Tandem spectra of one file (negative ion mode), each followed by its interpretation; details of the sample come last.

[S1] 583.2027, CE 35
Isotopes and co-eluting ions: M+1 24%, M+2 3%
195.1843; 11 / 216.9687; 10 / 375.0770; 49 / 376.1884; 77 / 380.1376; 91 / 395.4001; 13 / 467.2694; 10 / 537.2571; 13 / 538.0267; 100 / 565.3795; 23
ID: Best ion formula, uncertain: C27H35O14-. This scan alone may not settle the call. Much of the strong signal is not assigned to this ion. Retention 38.0 min.

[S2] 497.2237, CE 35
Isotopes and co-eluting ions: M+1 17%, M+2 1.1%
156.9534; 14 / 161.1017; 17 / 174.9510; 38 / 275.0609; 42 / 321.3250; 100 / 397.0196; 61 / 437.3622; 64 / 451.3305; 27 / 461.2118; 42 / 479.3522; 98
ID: Best ion formula, uncertain: C21H37O13-. Much of the strong signal is not assigned to this ion. Retention 38.4 min.

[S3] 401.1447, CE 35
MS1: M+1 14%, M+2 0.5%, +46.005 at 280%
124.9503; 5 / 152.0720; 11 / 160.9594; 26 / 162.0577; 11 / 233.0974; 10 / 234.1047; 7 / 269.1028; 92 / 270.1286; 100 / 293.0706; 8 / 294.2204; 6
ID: Losses from the precursor: C5H8O4 to 269.1028. Retention 37.2 min.

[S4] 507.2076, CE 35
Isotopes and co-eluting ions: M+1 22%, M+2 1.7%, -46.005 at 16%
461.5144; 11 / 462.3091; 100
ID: Composition C22H35O13-; not identified further. This scan alone may not settle the call. Much of the strong signal is not assigned to this ion. Retention 37.2 min.

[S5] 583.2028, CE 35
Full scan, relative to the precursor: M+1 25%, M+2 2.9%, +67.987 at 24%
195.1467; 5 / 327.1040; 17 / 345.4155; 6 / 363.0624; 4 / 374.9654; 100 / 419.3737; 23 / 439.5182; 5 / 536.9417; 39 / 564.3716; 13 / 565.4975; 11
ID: Best ion formula, uncertain: C27H35O14-. This scan alone may not settle the call. Much of the strong signal is not assigned to this ion. Retention 37.6 min.

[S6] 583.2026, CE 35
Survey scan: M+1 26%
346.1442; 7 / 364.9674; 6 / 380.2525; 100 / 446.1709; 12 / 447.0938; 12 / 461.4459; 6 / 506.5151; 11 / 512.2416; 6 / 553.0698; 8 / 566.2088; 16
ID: Best ion formula, uncertain: C27H35O14-. This scan alone may not settle the call. Much of the strong signal is not assigned to this ion. Retention 38.0 min.

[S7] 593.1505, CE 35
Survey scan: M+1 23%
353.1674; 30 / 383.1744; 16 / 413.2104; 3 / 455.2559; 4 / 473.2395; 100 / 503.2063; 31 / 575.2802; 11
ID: Best ion formula, uncertain: C27H29O15-. This ion alone may not settle the call. Much of the strong signal is not assigned to this ion. Retention 37.1 min.

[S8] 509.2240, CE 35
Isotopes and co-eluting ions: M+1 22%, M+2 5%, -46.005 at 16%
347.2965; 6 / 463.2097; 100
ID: Best ion formula, uncertain: C22H37O13-. This ion alone may not settle the call. Much of the strong signal is not assigned to this ion. Retention 38.3 min.

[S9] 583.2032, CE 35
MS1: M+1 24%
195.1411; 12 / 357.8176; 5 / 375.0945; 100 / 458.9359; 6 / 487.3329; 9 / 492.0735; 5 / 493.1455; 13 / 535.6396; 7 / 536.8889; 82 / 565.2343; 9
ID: Best ion formula, uncertain: C27H35O14-. Retention 38.4 min.

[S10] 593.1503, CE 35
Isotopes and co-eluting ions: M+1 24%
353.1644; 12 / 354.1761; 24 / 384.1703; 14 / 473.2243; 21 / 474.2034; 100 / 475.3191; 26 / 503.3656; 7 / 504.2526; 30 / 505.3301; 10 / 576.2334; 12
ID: Best ion formula, uncertain: C27H29O15-. This scan alone may not settle the call. Much of the strong signal is not assigned to this ion. Retention 36.8 min.

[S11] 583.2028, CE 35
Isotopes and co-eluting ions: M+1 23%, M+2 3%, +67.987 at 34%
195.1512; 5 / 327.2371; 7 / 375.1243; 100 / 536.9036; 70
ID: Best ion formula, uncertain: C27H35O14-. This scan alone may not settle the call. Much of the strong signal is not assigned to this ion. Retention 37.9 min.

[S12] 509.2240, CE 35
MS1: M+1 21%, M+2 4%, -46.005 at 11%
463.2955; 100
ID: Best ion formula, uncertain: C22H37O13-. This ion alone may not settle the call. Much of the strong signal is not assigned to this ion. Retention 38.4 min.

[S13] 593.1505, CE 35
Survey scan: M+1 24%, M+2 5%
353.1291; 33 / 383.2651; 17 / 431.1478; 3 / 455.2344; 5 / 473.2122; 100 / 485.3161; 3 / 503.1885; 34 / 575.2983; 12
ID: Best ion formula, uncertain: C27H29O15-. This ion alone may not settle the call. Much of the strong signal is not assigned to this ion. Retention 37.1 min.

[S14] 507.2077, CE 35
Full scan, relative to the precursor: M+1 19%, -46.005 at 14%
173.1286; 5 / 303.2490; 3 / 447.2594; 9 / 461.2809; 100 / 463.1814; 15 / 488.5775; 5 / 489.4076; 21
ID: Composition C22H35O13-; not identified further. This scan alone may not settle the call. Much of the strong signal is not assigned to this ion. Retention 38.1 min.

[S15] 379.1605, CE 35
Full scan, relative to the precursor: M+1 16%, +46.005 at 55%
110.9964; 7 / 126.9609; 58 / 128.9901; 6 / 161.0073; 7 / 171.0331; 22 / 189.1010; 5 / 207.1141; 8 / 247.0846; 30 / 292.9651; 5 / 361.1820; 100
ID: Best ion formula, uncertain: C16H27O10-. This ion alone may not settle the call. Much of the strong signal is not assigned to this ion. Retention 36.8 min.

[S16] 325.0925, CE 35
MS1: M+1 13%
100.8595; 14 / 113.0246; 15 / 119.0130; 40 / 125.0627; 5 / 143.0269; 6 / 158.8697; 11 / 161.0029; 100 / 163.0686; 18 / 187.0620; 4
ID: Best ion formula, uncertain: C15H17O8-. This scan alone may not settle the call. Much of the strong signal is not assigned to this ion. Retention 37.4 min.

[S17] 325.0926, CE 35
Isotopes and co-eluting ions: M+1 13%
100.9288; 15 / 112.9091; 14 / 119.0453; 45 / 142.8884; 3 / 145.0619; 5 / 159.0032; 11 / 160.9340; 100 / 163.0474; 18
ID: Best ion formula, uncertain: C15H17O8-. This scan alone may not settle the call. Much of the strong signal is not assigned to this ion. Retention 37.4 min.

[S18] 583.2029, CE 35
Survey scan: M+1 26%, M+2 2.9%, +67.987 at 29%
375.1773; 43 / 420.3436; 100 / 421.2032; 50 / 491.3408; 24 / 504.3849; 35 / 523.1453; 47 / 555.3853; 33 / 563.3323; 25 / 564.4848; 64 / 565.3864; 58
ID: Best ion formula, uncertain: C27H35O14-. This scan alone may not settle the call. Much of the strong signal is not assigned to this ion. Retention 37.6 min.

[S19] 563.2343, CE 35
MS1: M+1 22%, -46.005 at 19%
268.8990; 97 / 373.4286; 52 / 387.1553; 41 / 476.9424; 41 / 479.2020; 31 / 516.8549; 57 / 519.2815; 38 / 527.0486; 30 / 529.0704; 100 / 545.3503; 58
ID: Best ion formula, uncertain: C25H39O14-. Much of the strong signal is not assigned to this ion. Retention 37.5 min.

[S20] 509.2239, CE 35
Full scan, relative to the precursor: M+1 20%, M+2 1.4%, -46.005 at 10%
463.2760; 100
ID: Composition C22H37O13-; not identified further. This scan alone may not settle the call. Much of the strong signal is not assigned to this ion. Retention 38.0 min.

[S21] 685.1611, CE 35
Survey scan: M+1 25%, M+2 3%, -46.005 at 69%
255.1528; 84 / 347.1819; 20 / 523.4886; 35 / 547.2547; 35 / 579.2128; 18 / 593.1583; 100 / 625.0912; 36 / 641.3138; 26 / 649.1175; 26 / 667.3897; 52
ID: Best ion formula, uncertain: C29H33O19-. This ion alone may not settle the call. Much of the strong signal is not assigned to this ion. Retention 36.9 min.

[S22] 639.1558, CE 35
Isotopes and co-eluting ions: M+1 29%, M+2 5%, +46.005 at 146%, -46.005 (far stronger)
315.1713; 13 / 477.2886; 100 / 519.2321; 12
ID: Best ion formula, uncertain: C28H31O17-. This ion alone may not settle the call. Much of the strong signal is not assigned to this ion. Retention 36.9 min.

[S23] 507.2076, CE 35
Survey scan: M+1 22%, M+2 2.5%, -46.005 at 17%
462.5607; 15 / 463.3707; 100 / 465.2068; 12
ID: Composition C22H35O13-; not identified further. This scan alone may not settle the call. Much of the strong signal is not assigned to this ion. Retention 37.4 min.

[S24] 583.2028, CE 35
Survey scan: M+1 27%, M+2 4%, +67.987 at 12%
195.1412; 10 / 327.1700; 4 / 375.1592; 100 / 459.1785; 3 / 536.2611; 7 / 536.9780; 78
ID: Best ion formula, uncertain: C27H35O14-. This scan alone may not settle the call. Confidence 0.76. Retention 38.0 min.

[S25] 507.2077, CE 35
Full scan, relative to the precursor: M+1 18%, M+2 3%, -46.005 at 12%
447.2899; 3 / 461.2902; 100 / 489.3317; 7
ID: Composition C22H35O13-; not identified further. This scan alone may not settle the call. Much of the strong signal is not assigned to this ion. Retention 37.9 min.

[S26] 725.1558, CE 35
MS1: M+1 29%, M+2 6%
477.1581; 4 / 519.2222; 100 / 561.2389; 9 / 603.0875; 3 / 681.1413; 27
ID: Best ion formula, uncertain: C31H33O20-. This scan alone may not settle the call. Much of the strong signal is not assigned to this ion. Retention 38.4 min.

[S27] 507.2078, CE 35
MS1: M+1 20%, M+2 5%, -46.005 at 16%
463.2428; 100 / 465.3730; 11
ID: Composition C22H35O13-; not identified further. This scan alone may not settle the call. Much of the strong signal is not assigned to this ion. Retention 37.5 min.

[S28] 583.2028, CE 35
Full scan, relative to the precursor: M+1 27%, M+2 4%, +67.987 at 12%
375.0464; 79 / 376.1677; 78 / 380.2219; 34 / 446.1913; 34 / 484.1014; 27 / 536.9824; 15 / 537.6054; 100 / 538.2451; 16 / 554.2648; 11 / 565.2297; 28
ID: Best ion formula, uncertain: C27H35O14-. This scan alone may not settle the call. Much of the strong signal is not assigned to this ion. Retention 38.0 min.

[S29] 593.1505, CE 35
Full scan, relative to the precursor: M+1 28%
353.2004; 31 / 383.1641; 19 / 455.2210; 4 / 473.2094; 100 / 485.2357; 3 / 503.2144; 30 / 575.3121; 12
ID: Best ion formula, uncertain: C27H29O15-. This ion alone may not settle the call. Much of the strong signal is not assigned to this ion. Retention 37.1 min.

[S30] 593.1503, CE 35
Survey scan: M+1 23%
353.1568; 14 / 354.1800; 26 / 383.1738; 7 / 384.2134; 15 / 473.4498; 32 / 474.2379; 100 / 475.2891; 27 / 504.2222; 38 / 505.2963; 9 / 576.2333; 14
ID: Best ion formula, uncertain: C27H29O15-. This scan alone may not settle the call. Much of the strong signal is not assigned to this ion. Retention 36.8 min.

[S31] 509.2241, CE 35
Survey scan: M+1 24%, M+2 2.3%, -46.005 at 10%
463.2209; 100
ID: Composition C22H37O13-; not identified further. Retention 37.9 min.

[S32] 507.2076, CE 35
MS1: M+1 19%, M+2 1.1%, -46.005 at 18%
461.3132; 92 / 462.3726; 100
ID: Composition C22H35O13-; not identified further. This scan alone may not settle the call. Much of the strong signal is not assigned to this ion. Retention 37.2 min.

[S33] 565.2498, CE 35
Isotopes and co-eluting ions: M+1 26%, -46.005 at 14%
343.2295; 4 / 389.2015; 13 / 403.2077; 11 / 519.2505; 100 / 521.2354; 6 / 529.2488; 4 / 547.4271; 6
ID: Best ion formula, uncertain: C25H41O14-. Retention 37.5 min.

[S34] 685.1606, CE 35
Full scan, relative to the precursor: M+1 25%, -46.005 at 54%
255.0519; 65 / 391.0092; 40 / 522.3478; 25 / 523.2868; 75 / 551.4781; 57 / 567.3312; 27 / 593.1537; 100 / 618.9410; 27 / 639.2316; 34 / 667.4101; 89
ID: Best ion formula, uncertain: C29H33O19-. This scan alone may not settle the call. Much of the strong signal is not assigned to this ion. Retention 36.9 min.

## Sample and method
Listed for the study as a whole: Petroselinum crispum, blank sample
Acquired on: LTQ-FT (Thermo Fisher Scientific)
This injection: treatment: cultivation shelf grown, 15N labeled; organism: Petroselinum crispum; cultivar: Paramount
Project: LC-MS analysis of parsley
